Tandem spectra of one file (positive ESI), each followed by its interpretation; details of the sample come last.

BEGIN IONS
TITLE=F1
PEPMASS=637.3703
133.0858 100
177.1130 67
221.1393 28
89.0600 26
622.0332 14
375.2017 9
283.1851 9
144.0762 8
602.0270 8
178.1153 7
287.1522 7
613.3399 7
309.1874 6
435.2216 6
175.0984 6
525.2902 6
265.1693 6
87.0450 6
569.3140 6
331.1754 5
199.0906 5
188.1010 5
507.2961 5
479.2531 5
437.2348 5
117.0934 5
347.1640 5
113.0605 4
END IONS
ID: By mass alone: 144.0762 C5H10N3O2+, 133.0858 C6H13O3+, 89.0600 C4H9O2+. No confident formula. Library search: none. Elutes at 3.4 min.

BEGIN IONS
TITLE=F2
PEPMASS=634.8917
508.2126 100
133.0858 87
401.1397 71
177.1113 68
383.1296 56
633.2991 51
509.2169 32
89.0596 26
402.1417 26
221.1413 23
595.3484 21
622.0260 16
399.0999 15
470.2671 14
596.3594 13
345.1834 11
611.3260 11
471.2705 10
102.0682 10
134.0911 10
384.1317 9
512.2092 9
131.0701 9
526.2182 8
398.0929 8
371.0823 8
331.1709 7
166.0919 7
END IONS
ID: By mass alone: 133.0858 C6H13O3+, 131.0701 C6H11O3+, 89.0596 C4H9O2+. No confident formula. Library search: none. Elutes at 3.4 min.

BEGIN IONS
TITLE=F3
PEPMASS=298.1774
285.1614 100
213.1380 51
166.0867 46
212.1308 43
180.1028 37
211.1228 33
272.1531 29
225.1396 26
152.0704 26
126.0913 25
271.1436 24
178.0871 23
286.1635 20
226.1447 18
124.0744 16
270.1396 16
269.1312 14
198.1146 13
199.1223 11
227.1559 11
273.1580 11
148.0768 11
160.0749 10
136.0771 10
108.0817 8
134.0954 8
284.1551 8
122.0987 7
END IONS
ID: By mass alone: 152.0704 C8H10NO2+, 134.0954 C9H12N+, 126.0913 C7H12NO+. No confident formula. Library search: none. Elutes at 3.4 min.

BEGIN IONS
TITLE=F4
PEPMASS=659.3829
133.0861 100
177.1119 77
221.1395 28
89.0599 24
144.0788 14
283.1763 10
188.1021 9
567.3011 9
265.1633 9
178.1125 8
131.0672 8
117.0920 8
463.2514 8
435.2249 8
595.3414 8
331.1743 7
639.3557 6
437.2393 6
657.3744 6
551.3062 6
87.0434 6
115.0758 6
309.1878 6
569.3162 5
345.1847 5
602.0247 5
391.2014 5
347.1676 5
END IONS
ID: By mass alone: 133.0861 C6H13O3+, 89.0599 C4H9O2+, 87.0434 C4H7O2+. No confident formula. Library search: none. Elutes at 3.4 min.

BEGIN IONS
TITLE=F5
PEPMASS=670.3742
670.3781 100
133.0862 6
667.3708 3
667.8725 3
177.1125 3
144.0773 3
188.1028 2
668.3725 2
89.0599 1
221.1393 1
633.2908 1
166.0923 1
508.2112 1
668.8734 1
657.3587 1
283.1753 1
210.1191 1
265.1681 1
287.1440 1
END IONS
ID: Ion formula probably C32H57NNaO12+. Another ion of the same compound would help confirm this. Elutes at 3.4 min.

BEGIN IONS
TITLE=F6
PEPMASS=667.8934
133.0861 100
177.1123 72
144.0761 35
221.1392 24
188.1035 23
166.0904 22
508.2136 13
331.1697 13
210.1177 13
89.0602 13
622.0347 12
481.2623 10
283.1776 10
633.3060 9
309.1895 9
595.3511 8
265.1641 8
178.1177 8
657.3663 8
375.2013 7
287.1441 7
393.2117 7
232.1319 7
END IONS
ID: By mass alone: 144.0761 C5H10N3O2+, 133.0861 C6H13O3+, 89.0602 C4H9O2+. No confident formula. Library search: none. Elutes at 3.4 min.

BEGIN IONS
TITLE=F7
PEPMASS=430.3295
430.3320 100 precursor
128.0706 24 C6H10NO2+
161.1319 5 C12H17+
255.2116 5
273.2231 4
129.0751 2
140.1061 2 C8H14NO+
100.0755 2 C5H10NO+
156.1022 2 C8H14NO2+
147.1186 2
133.0850 2
412.3241 2
149.1350 1
162.1367 1
274.2315 1
173.1329 1 C13H17+
145.1034 1
413.3249 1
107.0864 1
256.2159 1
END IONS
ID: Ion formula probably C27H44NO3+. A better scan would help confirm this. (p = 0.89). Elutes at 3.4 min.

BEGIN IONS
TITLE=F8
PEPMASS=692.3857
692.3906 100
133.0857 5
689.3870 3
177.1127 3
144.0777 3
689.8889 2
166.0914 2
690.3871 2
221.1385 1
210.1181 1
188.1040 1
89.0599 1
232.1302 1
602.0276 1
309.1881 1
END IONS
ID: By mass alone: 133.0857 C6H13O3+, 89.0599 C4H9O2+. No confident formula. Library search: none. Elutes at 3.4 min.

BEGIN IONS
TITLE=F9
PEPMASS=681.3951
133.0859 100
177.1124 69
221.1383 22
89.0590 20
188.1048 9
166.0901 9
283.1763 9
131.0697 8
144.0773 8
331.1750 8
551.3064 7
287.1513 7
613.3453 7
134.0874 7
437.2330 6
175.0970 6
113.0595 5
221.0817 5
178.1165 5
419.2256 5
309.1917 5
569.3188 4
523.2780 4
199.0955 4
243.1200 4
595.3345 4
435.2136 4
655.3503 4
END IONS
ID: By mass alone: 133.0859 C6H13O3+, 113.0595 C6H9O2+, 89.0590 C4H9O2+. No confident formula. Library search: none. Elutes at 3.4 min.

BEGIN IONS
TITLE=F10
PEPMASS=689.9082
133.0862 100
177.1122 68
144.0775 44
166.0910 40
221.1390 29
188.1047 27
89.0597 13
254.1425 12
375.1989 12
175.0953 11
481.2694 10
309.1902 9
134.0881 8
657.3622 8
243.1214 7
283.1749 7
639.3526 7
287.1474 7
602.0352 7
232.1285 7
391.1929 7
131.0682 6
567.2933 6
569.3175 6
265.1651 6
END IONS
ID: By mass alone: 133.0862 C6H13O3+, 89.0597 C4H9O2+. No confident formula. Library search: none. Elutes at 3.4 min.

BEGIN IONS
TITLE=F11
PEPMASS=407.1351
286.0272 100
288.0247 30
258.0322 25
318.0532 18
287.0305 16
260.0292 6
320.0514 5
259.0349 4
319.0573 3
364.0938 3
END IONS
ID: Best structure, with high confidence: Amlodipine metabolite M9, CCOC(=O)c1c(COCCN)nc(C)c(C(=O)OC)c1-c1ccccc1Cl (C20H23ClN2O5, [M+H]+). Some main peaks are unassigned, so the spectrum may be mixed. Elutes at 3.4 min.

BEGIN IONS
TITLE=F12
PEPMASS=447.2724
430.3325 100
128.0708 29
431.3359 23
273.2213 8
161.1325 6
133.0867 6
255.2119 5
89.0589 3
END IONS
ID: By mass alone: 161.1325 C12H17+, 128.0708 C6H10NO2+. No confident formula. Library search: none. Elutes at 3.5 min.

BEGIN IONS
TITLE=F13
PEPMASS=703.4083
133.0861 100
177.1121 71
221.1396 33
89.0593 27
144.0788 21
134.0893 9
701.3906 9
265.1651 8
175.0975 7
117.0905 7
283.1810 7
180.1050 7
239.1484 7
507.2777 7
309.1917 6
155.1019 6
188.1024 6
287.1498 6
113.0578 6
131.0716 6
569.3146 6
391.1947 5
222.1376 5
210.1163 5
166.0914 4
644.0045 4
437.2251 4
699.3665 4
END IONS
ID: By mass alone: 133.0861 C6H13O3+, 89.0593 C4H9O2+. No confident formula. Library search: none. Elutes at 3.5 min.

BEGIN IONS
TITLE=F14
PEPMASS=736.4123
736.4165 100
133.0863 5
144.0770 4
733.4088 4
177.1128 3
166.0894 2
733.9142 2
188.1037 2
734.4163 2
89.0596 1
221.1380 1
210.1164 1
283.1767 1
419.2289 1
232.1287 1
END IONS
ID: By mass alone: 133.0863 C6H13O3+, 89.0596 C4H9O2+. No confident formula. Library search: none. Elutes at 3.5 min.

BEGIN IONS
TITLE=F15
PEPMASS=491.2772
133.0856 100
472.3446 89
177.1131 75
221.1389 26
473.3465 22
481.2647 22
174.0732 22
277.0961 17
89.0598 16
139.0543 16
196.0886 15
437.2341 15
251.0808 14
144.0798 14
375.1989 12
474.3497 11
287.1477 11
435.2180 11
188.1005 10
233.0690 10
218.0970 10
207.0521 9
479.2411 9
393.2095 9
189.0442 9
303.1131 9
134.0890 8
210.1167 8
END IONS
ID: By mass alone: 144.0798 C10H10N+, 133.0856 C6H13O3+, 89.0598 C4H9O2+. No confident formula. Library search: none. Elutes at 3.5 min.

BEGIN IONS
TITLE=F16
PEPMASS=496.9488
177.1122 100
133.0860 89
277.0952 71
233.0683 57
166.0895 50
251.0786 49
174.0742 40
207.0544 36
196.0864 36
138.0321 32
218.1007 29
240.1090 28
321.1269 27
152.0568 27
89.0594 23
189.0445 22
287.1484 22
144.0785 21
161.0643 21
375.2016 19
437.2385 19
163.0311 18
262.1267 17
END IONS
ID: By mass alone: 133.0860 C6H13O3+, 89.0594 C4H9O2+. No confident formula. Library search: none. Elutes at 3.5 min.

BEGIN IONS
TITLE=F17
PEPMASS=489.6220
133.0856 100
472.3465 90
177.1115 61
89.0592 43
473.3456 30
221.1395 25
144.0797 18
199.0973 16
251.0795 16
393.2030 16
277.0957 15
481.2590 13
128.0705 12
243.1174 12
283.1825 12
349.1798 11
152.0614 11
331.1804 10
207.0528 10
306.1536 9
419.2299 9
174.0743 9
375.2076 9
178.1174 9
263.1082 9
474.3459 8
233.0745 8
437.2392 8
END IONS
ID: By mass alone: 144.0797 C10H10N+, 133.0856 C6H13O3+, 128.0705 C6H10NO2+, 89.0592 C4H9O2+. No confident formula. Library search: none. Elutes at 3.5 min.

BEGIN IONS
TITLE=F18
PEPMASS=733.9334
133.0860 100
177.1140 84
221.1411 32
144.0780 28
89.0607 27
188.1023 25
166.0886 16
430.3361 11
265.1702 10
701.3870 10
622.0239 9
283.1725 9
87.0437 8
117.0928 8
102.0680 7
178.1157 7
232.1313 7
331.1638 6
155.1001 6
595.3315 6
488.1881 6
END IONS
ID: By mass alone: 133.0860 C6H13O3+, 87.0437 C4H7O2+. No confident formula. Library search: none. Elutes at 3.6 min.

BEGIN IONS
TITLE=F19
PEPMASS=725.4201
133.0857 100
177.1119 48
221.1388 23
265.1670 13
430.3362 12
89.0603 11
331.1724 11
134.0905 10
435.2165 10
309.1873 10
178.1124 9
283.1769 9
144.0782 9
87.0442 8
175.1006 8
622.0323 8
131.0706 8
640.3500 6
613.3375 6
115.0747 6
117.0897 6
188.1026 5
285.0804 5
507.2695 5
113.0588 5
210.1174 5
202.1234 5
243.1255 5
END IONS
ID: By mass alone: 133.0857 C6H13O3+, 131.0706 C6H11O3+, 87.0442 C4H7O2+. No confident formula. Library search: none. Elutes at 3.6 min.

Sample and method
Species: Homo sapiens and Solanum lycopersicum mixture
Mass spectrometer: maXis
Preparation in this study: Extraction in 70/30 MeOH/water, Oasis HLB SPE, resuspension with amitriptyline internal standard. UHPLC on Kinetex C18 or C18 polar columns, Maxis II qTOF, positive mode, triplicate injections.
Sample metadata: serum percent: 0; extract: 70/30 methanol/water, SPE Oasis HLB; material: mixture of human serum (NIST SRM 1950), human fecal extracts and tomato seedling extract
Title: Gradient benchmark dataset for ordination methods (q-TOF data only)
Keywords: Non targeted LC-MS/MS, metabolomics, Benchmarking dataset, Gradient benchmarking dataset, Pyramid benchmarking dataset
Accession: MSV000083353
